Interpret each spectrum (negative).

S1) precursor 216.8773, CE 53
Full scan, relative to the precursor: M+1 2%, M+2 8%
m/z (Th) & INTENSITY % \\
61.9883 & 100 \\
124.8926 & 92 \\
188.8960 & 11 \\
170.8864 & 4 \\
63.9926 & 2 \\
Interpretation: Reads as inorganic or metal-containing ion. Estimated probability 0.80. Elutes at 1610 s.

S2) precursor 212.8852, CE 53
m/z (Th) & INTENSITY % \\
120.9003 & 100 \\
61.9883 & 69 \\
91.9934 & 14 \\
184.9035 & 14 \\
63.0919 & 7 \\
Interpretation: Reads as inorganic or metal-containing ion. A better scan would help confirm this. Estimated probability 0.78. Elutes at 1610 s.

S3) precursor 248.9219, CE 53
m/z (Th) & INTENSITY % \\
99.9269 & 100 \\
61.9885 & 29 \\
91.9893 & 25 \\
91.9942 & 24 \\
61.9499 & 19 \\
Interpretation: Reads as inorganic or metal-containing ion. A better scan would help confirm this. Estimated probability 0.78. Elutes at 1611 s.

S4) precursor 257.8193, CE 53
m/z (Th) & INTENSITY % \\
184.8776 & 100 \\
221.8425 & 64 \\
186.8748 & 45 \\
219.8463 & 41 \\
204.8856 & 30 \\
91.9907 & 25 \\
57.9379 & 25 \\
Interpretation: Reads as inorganic or metal-containing ion. Estimated probability 0.80. Elutes at 1617 s.

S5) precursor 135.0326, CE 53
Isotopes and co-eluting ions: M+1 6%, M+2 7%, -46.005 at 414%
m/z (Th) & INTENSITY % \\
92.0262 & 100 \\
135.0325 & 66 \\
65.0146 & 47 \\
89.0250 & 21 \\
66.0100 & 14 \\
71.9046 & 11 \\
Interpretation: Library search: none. Formula: undetermined. Precursor loses HNCO to 92.0262. Elutes at 1617 s.

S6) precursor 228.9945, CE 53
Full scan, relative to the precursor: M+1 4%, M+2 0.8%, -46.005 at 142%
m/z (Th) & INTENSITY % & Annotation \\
68.9958 & 100 & CF3- loss of C3H3F3O4 \\
112.9871 & 31 &  \\
182.9896 & 9 & C3HF6O2- loss of CH2O2 \\
Interpretation: Ion formula probably C4H3F6O4-. Estimated probability 0.84. Elutes at 1620 s.

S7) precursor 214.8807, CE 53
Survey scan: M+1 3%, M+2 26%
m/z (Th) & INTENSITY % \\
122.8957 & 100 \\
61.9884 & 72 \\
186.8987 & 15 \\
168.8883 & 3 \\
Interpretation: Reads as inorganic or metal-containing ion. Estimated probability 0.80. Elutes at 1620 s.

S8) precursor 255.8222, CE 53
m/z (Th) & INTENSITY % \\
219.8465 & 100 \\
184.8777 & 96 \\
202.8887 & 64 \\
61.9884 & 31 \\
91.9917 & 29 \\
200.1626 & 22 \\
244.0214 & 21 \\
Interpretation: Reads as inorganic or metal-containing ion. Estimated probability 0.80. Elutes at 1620 s.

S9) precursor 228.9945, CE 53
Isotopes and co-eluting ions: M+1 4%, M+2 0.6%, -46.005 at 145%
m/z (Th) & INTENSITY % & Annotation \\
68.9958 & 100 & CF3- loss of C3H3F3O4 \\
69.9992 & 35 &  \\
112.9870 & 19 &  \\
113.9904 & 15 &  \\
183.9940 & 9 &  \\
91.9914 & 6 &  \\
122.9011 & 5 &  \\
Interpretation: Ion formula C4H3F6O4-; adduct and structure open. Class: Organooxygen compounds. A better scan would help confirm this. Estimated probability 0.96. Elutes at 1623 s.

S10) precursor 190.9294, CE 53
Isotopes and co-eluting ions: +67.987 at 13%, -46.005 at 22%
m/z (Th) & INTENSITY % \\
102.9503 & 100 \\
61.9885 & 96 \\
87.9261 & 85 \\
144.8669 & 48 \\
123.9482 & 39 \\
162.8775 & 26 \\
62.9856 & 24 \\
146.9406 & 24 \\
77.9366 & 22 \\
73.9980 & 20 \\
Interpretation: Reads as inorganic or metal-containing ion. Estimated probability 0.80. Elutes at 1624 s.

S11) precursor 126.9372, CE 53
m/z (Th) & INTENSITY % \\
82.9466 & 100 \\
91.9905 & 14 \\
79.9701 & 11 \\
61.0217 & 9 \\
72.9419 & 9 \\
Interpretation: Reads as inorganic or metal-containing ion. Estimated probability 0.65. Elutes at 1626 s.

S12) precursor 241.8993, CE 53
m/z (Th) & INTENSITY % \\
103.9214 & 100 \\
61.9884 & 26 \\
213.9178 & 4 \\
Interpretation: Reads as inorganic or metal-containing ion. Estimated probability 0.80. Elutes at 1630 s.

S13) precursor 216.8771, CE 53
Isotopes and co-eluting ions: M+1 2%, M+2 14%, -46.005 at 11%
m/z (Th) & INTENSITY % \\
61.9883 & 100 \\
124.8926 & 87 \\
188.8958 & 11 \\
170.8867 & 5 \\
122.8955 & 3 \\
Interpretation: Reads as inorganic or metal-containing ion. Estimated probability 0.80. Elutes at 1633 s.

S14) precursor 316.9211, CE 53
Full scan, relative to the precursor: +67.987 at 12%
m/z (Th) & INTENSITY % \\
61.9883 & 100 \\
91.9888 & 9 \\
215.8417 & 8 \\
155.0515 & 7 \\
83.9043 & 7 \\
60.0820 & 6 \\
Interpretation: Ion formula probably C7H8ClO6P2S-. A better scan would help confirm this. Some main peaks are unassigned, so the spectrum may be mixed. Elutes at 1633 s.

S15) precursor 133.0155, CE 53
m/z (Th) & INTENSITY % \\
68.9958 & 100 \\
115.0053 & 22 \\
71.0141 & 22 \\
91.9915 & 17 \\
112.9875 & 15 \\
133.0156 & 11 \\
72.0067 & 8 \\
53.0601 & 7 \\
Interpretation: Ion formula probably C5HN4O-. A better scan would help confirm this. Some main peaks are unassigned, so the spectrum may be mixed. The spectrum may be mixed. Elutes at 1636 s.

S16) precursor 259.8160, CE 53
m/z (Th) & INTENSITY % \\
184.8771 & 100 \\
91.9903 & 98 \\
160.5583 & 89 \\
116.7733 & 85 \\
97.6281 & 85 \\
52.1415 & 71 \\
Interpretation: Reads as inorganic or metal-containing ion. A better scan would help confirm this. Estimated probability 0.78. Elutes at 1636 s.

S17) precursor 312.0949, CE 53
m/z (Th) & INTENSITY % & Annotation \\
134.0487 & 100 & C7H6N2O-• \\
107.0375 & 35 & C6H5NO-• \\
79.0231 & 20 &  \\
66.9930 & 17 &  \\
Interpretation: Ion formula probably C11H14N5O6-. Estimated probability 0.52. Elutes at 1640 s.
Candidates for C10H13N5O4 [M+HCOO]-, with the chance of each: Adenosine, Nc1ncnc2c1ncn2C1OC(CO)C(O)C1O: 30% | none of these: 70%

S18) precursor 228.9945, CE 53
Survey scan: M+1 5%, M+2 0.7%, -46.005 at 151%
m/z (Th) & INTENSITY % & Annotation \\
68.9958 & 100 & CF3- loss of C3H3F3O4 \\
112.9871 & 28 &  \\
182.9896 & 8 & C3HF6O2- loss of CH2O2 \\
Interpretation: Ion formula probably C4H3F6O4-. Estimated probability 0.84. Elutes at 1642 s.

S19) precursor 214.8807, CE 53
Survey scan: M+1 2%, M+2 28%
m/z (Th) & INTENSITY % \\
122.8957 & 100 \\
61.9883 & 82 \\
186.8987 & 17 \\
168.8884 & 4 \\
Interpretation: Reads as inorganic or metal-containing ion. Estimated probability 0.80. Elutes at 1642 s.

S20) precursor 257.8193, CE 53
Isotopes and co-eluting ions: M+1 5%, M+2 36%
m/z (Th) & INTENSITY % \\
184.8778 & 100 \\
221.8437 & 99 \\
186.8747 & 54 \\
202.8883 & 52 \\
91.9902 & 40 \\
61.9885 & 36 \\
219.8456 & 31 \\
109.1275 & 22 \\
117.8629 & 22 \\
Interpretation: Reads as inorganic or metal-containing ion. Estimated probability 0.80. Elutes at 1643 s.

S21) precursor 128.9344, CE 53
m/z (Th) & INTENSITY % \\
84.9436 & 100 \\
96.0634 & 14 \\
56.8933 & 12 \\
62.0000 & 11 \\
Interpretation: Reads as inorganic or metal-containing ion. Estimated probability 0.65. Elutes at 1646 s.

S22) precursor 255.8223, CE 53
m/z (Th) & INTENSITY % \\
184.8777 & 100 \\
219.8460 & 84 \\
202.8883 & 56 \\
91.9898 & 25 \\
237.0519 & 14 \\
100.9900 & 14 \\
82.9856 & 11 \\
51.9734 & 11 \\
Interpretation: Reads as inorganic or metal-containing ion. Estimated probability 0.80. Elutes at 1646 s.

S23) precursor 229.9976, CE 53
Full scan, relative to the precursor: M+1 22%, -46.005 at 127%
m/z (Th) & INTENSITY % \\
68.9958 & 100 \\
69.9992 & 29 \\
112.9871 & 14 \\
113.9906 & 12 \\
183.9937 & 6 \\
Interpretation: Ion formula probably C4H3F6O4-. The selected precursor is its M+1 isotope peak. Estimated probability 0.84. Elutes at 1649 s.

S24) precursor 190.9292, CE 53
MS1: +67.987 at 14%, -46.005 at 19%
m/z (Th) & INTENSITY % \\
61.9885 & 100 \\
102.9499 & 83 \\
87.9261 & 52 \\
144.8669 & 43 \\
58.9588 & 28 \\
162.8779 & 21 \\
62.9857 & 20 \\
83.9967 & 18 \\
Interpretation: Reads as inorganic or metal-containing ion. Estimated probability 0.80. Elutes at 1649 s.

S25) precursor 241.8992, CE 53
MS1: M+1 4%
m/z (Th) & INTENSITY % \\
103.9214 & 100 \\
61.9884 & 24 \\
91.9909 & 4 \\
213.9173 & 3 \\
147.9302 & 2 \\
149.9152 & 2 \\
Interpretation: Reads as inorganic or metal-containing ion. Estimated probability 0.80. Elutes at 1653 s.

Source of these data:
Organism or sample type: Mus musculus
Instrument: Thermo Q Exactive Orbitrap
Preparation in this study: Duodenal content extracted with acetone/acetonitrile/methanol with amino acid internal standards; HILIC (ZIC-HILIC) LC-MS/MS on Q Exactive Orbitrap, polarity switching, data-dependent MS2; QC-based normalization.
Treatment: vehicle (saline)
Time: 4 h after injection
Material: duodenum intestinal content
This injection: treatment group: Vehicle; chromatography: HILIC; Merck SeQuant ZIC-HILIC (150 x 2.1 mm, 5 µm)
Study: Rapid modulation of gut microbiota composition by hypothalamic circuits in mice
